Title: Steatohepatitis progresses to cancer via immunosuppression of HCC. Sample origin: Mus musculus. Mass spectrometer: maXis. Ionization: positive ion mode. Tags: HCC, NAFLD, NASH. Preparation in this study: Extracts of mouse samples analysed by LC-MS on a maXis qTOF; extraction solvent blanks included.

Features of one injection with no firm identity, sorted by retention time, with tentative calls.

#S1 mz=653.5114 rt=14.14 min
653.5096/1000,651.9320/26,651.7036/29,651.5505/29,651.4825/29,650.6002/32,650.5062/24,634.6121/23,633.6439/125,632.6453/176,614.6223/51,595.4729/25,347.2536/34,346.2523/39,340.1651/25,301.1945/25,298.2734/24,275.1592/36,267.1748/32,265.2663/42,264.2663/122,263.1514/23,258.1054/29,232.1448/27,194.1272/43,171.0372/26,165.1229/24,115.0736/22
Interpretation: Ion formula probably C40H70NaO5+. This ion alone may not settle the call.

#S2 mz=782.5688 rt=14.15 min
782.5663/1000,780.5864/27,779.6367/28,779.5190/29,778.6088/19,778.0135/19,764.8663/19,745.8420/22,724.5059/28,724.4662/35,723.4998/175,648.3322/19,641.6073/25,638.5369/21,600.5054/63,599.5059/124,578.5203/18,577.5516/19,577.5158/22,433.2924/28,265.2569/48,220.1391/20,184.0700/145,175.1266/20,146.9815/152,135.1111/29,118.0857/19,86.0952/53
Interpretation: Ion formula probably C44H81NO8P+.

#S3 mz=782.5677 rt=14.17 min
782.5665/1000 C42H82NNaO8P+ (precursor),780.6031/51,780.4739/35,780.3819/29,779.6145/35,779.5085/46,778.6177/96,725.3021/29,724.5038/109,723.4914/199 C39H73NaO8P+,723.4378/44,611.4934/52,600.5100/142,599.5062/337,599.3748/34,578.5218/52,577.5109/91,524.3214/30,467.2507/31 C23H41NaO6P+,388.2802/29,214.1373/39 C9H21NNaO3+,197.1141/43,184.0733/151,166.1252/42,164.9888/33,146.9819/249,132.0745/29,86.0970/77 C5H12N+
Interpretation: A weak lead: PC O-34:2;O, C42H82NO8P, [M+Na]+. (p = 0.58)

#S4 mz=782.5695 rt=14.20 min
782.5662/1000 C42H82NNaO8P+ (precursor),780.6235/85,780.5143/64,779.6166/178,779.5113/50,778.6231/91,778.5609/29,740.4920/28,725.5008/29 C39H75NaO8P+,724.4990/35,723.4999/130,641.6275/35,641.5436/31 C40H74NaO4+,611.4402/27,600.4835/29,599.5022/125,599.0786/27,578.5145/38,577.5117/34,467.2486/31 C23H41NaO6P+,431.1742/35 C18H33NaO8P+,191.1036/26,184.0709/176,179.0406/31,164.9935/33,146.9806/177 C2H5NaO4P+,124.0804/26,86.0957/59 C5H12N+
Interpretation: Ion formula probably C42H82NNaO8P+. Class: Glycerophospholipids. (p = 0.55)

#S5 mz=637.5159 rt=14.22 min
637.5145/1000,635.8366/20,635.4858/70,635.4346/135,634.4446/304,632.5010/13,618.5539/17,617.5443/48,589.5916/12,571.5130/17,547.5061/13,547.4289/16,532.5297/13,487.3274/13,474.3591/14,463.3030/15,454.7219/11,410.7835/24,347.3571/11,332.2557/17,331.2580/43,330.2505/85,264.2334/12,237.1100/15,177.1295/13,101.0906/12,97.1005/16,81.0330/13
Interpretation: Ion formula probably C40H70NaO4+. This ion alone may not settle the call.

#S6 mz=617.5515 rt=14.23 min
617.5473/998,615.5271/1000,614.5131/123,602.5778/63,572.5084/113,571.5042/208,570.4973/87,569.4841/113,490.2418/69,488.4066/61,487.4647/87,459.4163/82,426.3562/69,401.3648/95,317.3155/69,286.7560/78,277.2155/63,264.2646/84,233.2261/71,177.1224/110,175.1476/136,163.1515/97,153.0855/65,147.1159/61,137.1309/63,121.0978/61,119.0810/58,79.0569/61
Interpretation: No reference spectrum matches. Formula: undetermined. Precursor loses C2H6O to 571.5042. By mass alone: 147.1159 C11H15+.

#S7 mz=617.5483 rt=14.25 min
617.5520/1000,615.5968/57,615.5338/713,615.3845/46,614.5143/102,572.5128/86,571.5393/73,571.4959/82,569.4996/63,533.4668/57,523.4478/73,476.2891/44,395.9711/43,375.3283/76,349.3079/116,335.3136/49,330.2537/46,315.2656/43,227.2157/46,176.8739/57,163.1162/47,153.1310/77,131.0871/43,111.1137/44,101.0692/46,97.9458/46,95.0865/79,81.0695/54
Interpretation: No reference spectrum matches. Formula: undetermined. Precursor loses CH2O2 to 571.5393. By mass alone: 101.0692 C4H9N2O+, 81.0695 C6H9+.

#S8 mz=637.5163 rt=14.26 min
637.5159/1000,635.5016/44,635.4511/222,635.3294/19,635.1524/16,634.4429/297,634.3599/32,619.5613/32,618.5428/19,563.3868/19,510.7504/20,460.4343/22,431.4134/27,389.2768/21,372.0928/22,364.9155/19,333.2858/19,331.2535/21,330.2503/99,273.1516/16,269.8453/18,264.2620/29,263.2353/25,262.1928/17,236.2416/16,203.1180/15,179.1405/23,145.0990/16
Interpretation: Ion formula probably C40H70NaO4+. This ion alone may not settle the call.

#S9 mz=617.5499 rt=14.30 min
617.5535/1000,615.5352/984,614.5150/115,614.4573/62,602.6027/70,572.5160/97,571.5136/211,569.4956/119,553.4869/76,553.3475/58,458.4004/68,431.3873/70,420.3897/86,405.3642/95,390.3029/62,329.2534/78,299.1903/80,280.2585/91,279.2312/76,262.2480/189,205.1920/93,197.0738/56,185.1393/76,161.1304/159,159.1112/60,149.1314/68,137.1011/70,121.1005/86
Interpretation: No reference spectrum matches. Formula: undetermined. By mass alone: 149.1314 C11H17+, 121.1005 C9H13+.

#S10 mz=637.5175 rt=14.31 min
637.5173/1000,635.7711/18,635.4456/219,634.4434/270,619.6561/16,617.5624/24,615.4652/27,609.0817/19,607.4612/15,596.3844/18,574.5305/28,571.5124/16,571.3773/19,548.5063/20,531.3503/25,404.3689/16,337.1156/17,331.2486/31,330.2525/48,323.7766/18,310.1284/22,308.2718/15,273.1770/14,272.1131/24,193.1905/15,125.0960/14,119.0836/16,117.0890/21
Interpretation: Ion formula probably C40H70NaO4+. This ion alone may not settle the call.

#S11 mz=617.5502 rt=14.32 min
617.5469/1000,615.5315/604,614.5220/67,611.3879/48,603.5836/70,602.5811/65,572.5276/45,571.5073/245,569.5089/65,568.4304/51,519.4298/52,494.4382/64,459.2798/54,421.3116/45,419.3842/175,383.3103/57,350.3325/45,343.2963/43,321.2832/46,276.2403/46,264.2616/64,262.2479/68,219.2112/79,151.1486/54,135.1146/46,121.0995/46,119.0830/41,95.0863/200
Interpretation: Ion formula probably C40H73O4+.

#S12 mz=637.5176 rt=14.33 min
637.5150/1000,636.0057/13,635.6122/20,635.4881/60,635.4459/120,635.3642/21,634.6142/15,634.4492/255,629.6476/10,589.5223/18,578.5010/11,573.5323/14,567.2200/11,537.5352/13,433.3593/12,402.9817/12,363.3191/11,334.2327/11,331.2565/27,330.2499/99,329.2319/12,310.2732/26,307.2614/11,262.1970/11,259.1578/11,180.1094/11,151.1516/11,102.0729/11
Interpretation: Ion formula probably C40H70NaO4+. This ion alone may not settle the call.

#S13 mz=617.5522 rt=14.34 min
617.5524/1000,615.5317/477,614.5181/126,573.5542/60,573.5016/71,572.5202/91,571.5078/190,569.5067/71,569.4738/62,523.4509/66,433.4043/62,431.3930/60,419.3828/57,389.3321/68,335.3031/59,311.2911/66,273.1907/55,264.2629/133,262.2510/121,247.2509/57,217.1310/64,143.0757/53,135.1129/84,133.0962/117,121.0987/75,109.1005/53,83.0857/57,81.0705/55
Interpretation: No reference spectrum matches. Formula: undetermined. Precursor loses C2H6O to 571.5078. By mass alone: 109.1005 C8H13+, 83.0857 C6H11+, 81.0705 C6H9+.

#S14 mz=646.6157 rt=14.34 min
646.6111/48 C42H80NO3+ (precursor),644.5845/52,643.5610/78,632.6063/31,632.2407/38,631.6232/92,630.6170/265,629.6155/196,628.6042/348,628.4948/35,611.5888/53,610.5882/35,608.4911/29,589.4521/28,337.2761/31,333.2822/32,283.2806/46,282.2795/197 C18H36NO+,281.2501/28,265.2709/154,264.2674/1000 C18H34N+,262.2516/103 C18H32N+,252.2610/87,250.2479/28,214.0422/34,119.0842/28,109.1006/28,81.0696/56 C6H9+
Interpretation: A weak lead: Cer 42:3;O2, C42H79NO3, [M+H]+. A better scan would help confirm this. (p = 0.51)

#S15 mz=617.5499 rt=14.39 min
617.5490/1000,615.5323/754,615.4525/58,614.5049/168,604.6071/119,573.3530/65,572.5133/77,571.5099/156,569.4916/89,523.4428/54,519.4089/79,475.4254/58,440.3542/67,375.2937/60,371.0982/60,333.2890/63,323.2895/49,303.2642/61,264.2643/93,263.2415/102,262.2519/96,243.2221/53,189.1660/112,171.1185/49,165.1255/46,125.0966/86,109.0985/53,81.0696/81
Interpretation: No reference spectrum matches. Formula: undetermined. Precursor loses C2H6O to 571.5099. By mass alone: 125.0966 C8H13O+, 81.0696 C6H9+.

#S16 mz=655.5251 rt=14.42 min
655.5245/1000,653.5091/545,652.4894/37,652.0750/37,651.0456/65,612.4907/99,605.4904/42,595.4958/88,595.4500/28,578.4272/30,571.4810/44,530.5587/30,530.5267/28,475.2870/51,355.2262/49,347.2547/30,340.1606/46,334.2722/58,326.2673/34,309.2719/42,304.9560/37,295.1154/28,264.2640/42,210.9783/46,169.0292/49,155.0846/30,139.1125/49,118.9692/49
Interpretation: Ion formula probably C40H72NaO5+. A better scan would help confirm this.

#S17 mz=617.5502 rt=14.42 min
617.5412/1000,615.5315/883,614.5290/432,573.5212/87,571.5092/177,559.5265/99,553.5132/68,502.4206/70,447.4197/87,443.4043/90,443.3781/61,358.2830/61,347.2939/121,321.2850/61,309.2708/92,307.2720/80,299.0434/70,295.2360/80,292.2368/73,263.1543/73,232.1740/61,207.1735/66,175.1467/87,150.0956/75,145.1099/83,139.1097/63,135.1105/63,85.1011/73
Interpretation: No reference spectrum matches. Formula: undetermined. Precursor loses C2H6O to 571.5092. By mass alone: 135.1105 C5H15N2O2+, 85.1011 C6H13+.

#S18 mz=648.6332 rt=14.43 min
646.5522/90,645.6169/67,645.5386/90,632.6237/56,631.6228/272,630.6187/681 C42H80NO2+,629.6137/105,628.6021/209,612.5999/65 C42H78NO+,600.6414/70,507.4699/70 C33H63O3+,468.0810/60,391.3557/60 C26H47O2+,366.1972/72,351.2322/54,337.1532/60,282.2775/244 C18H36NO+,265.2768/110,265.2436/65,264.2663/1000 C18H34N+,262.2533/87 C18H32N+,253.2721/52,252.2684/139 C17H34N+,245.2359/65,217.2116/72,179.1763/52 C13H23+,147.1257/67,100.8959/56
Interpretation: Likely formula C42H81NO3 ([M+H]+, ion C42H82NO3+). A better scan would help confirm this. (p = 0.87)

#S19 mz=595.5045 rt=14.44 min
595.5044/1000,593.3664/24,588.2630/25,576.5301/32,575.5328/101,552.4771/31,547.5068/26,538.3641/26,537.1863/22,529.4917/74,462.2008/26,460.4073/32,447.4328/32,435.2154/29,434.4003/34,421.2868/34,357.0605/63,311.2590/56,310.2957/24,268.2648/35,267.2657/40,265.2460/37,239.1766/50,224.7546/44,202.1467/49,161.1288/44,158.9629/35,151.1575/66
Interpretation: Ion formula probably C40H67O3+. This ion alone may not settle the call.
